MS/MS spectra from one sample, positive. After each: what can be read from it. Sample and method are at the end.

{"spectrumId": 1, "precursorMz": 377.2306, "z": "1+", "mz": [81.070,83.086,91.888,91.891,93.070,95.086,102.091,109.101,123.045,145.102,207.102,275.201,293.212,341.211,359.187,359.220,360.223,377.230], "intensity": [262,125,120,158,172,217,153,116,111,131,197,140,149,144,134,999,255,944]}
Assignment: Mass differences fit H2O to 359.220. Main product ions: 359.220 C20H32NaO4+, 81.070 C6H9+. Tentative composition C20H34NaO5+. Confidence 0.86. Elutes at 4.3 min.
Possible structures for C20H34O5 [M+Na]+ (probability): dinoprost, CCCCCC(O)C=CC1C(O)CC(O)C1CC=CCCCC(=O)O (7%) | 6-beta-Prostaglandin I1, CCCCCC(O)C=CC1C(O)CC2OC(CCCCC(=O)O)CC21 (5%) | PGD1, CCCCCC(O)C=CC1C(=O)CC(O)C1CCCCCCC(=O)O (5%) | other (83%)

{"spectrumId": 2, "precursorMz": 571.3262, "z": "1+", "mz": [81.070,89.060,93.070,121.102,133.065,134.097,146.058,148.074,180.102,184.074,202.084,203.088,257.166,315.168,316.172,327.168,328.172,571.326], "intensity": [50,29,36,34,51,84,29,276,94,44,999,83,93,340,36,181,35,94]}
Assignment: By mass alone: 134.097 C9H12N+, 81.070 C6H9+. Elutes at 4.4 min.

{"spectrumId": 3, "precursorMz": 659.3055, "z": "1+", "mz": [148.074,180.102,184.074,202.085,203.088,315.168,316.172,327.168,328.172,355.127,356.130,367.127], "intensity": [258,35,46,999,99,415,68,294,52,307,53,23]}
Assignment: Tentative composition C34H44N4NaO8+. Confidence 0.57. Elutes at 4.4 min.

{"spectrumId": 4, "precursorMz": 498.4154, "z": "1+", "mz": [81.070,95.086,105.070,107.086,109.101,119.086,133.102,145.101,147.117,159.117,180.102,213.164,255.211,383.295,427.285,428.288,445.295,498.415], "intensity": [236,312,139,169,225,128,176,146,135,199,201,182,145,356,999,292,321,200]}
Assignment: By mass alone: 159.117 C12H15+, 145.101 C11H13+, 133.102 C10H13+, 109.101 C8H13+, 107.086 C8H11+, 105.070 C8H9+, 95.086 C7H11+, 81.070 C6H9+. Elutes at 4.3 min.

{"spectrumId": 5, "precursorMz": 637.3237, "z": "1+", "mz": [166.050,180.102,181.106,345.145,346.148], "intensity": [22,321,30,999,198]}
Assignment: Main product ions: 345.145 C18H21N2O5+, 180.102 C10H14NO2+. Tentative composition C34H45N4O8+. Confidence 0.64. Elutes at 4.4 min.

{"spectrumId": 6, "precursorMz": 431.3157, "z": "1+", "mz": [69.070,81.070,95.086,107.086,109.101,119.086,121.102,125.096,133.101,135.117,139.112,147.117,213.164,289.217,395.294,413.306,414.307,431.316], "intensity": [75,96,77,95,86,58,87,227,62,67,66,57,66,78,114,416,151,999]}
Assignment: Mass differences fit H2O to 413.306, 2 H2O to 395.294. Fragments: 413.306 C27H41O3+, 125.096 C8H13O+. Ion C27H43O4+, likely [M+H]+ of C27H42O4; structure open. Confidence 0.84. Elutes at 4.4 min.
Possible structures for C27H42O4 [M+H]+ (probability): CC1=C(CCC(C)CO)OC2CC3C4CCC5CC(O)CCC5(C)C4CC(=O)C3(C)C12 (16%) | other (84%)

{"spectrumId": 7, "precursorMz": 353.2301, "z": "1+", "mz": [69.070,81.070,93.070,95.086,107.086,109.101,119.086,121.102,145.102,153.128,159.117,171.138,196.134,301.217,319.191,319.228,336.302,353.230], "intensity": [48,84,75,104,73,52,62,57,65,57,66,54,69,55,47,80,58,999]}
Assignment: Tentative composition C18H34NaO5+. A better scan would help confirm this. Confidence 0.71. Elutes at 4.3 min.

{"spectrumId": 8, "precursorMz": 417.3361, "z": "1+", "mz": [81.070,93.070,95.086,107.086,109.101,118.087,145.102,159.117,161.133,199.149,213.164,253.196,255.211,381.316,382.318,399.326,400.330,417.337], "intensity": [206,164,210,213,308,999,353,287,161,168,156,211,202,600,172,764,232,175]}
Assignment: Mass differences fit H2O to 399.326, 2 H2O to 381.316. Fragment formulas: 399.326 C27H43O2+, 381.316 C27H41O+, 145.102 C11H13+. Ion C27H45O3+, likely [M+H-2H2O]+ of C27H48O5; structure open. Likely class: Steroids and steroid derivatives. Confidence 0.78. Elutes at 4.3 min.

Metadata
Source: Homo sapiens
MS platform: Q Exactive
Preparation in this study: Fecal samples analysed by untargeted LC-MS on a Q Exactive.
Sample: material: feces; clinical group: inflammatory bowel disease
Study: IBD Stool Samples Metabolomics
